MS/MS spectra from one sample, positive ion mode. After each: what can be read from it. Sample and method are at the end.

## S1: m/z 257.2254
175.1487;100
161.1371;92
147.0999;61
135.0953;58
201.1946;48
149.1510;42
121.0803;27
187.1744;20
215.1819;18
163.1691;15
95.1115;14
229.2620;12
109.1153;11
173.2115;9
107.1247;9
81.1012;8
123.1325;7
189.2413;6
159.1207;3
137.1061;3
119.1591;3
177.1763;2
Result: Composition C19H29+; not identified further. This scan alone may not settle the call. Much of the strong signal is not assigned to this ion. Elutes at 1717 s.

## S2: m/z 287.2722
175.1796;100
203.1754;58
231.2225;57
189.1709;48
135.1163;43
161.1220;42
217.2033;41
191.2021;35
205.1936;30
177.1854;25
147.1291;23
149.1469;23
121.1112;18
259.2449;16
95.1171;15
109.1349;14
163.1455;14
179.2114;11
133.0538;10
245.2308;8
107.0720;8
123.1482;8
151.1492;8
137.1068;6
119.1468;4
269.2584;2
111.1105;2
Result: Composition C21H35+; not identified further. This scan alone may not settle the call. Much of the strong signal is not assigned to this ion. Elutes at 1717 s.

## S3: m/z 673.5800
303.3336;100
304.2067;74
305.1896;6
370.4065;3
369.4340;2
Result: Best ion formula, uncertain: C45H76NaO2+. The selected precursor is its M+2 isotope peak. Elutes at 1720 s.

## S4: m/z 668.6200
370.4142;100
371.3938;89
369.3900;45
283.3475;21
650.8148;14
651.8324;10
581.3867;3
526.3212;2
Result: Best ion formula, uncertain: C41H82NO5+. This scan alone may not settle the call. Elutes at 1721 s.

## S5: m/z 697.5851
329.2446;100 <C20H34NaO2+>
697.5880;73 <C47H78NaO2+ precursor>
330.2479;13
369.3509;12 <C27H45+>
147.1166;5 <C11H15+>
161.1322;5 <C12H17+>
135.1166;3
175.1479;2
109.1009;2
149.1322;2
370.3542;2
Result: C47H78NaO2+; most likely C47H78O2 as [M+Na]+. No structure assigned. Class: Steroids and steroid derivatives. (p = 0.95). Elutes at 1721 s.

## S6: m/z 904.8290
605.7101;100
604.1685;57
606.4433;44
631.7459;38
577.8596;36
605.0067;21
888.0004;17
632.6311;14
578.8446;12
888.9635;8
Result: Best ion formula, uncertain: C57H110NO6+. Much of the strong signal is not assigned to this ion. Elutes at 1722 s.

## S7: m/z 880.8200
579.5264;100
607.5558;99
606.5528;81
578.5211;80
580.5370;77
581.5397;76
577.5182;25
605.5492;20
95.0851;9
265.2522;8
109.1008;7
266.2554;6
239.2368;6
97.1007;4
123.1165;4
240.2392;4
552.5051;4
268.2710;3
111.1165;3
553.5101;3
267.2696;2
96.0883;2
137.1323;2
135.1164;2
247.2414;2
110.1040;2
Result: Composition C55H108NO6+; not identified further. The selected precursor is its M+2 isotope peak. Elutes at 1726 s.

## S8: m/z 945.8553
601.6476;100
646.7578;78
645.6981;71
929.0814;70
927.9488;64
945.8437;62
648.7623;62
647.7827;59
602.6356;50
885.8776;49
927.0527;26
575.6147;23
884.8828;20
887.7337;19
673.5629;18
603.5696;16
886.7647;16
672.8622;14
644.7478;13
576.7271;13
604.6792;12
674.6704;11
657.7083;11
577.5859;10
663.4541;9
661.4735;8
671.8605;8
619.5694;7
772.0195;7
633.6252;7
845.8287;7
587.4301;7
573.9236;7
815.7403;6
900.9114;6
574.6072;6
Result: Best ion formula, uncertain: C59H113N2O6+. Another ion of the same compound would help confirm this. Elutes at 1728 s.

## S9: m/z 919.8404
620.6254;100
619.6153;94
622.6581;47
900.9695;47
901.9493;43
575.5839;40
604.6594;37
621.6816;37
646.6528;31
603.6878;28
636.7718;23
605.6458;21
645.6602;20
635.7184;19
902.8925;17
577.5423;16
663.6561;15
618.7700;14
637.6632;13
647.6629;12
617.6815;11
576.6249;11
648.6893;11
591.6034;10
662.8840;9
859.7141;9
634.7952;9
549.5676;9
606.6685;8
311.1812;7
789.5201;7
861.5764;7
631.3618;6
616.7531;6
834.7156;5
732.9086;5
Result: Best ion formula, uncertain: C57H111N2O6+. Another ion of the same compound would help confirm this. Elutes at 1728 s.

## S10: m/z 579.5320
579.5331;100 <C37H71O4+ precursor>
95.0851;57 <C7H11+>
109.1009;42 <C8H13+>
123.1166;24 <C9H15+>
97.1008;24 <C7H13+>
239.2367;15 <C16H31O+>
137.1323;13 <C10H17+>
111.1165;12 <C8H15+>
267.2679;9 <C18H35O+>
151.1479;5 <C11H19+>
96.0885;4
221.2262;3 <C16H29+>
125.1322;3 <C9H17+>
165.1635;3 <C12H21+>
110.1042;3
249.2578;3 <C18H33+>
240.2403;2
98.1041;2
124.1199;2
179.1794;2
121.1008;1
99.0801;1
135.1169;1
268.2717;1
Result: Best ion formula, uncertain: C37H71O4+. Elutes at 1728 s.

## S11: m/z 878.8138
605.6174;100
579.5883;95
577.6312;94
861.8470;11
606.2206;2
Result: Best ion formula, uncertain: C55H108NO6+. This scan alone may not settle the call. Elutes at 1732 s.

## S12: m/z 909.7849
627.6058;100
625.6288;75 <C44H81O+>
605.6458;10
653.6287;7
628.5884;7
626.5876;7
629.6207;7
603.6097;6
599.5671;5
607.6086;4
608.6664;3
606.6397;3
Result: C57H106NaO6+; most likely C57H106O6 as [M+Na]+. No structure assigned. Class: Glycerolipids. This scan alone may not settle the call. (p = 0.89). Elutes at 1732 s.

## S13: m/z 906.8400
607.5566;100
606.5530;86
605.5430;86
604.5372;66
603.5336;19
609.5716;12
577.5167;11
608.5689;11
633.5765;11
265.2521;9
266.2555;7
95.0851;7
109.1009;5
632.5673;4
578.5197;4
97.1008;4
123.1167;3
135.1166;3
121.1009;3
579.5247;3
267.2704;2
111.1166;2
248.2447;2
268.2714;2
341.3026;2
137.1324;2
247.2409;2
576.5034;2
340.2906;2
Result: Composition C57H110NO6+; not identified further. The selected precursor is its M+2 isotope peak. Elutes at 1734 s.

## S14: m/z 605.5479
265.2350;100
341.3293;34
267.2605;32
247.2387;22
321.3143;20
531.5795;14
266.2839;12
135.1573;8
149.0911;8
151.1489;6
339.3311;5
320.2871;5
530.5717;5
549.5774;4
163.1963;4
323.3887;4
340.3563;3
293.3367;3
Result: Composition C39H73O4+; not identified further. This scan alone may not settle the call. Elutes at 1734 s.

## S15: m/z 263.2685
132.1381;100 <C7H18NO+>
245.2262;4
146.1538;2
Result: Best ion formula, uncertain: C14H35N2O2+. (p = 0.74). Elutes at 1738 s.

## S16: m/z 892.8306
593.6443;100
591.7198;86
605.6470;80
619.6441;20
577.6086;13
875.8926;12
565.6276;5 <C39H81O+>
592.7272;3
579.6343;2
Result: Best ion formula, uncertain: C56H110NO6+. (p = 0.85). Elutes at 1739 s.

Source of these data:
Instrument: LTQ Velos ETD
Method: LC-MS/MS lipidomics positive mode
Run type: pooled QC
Project: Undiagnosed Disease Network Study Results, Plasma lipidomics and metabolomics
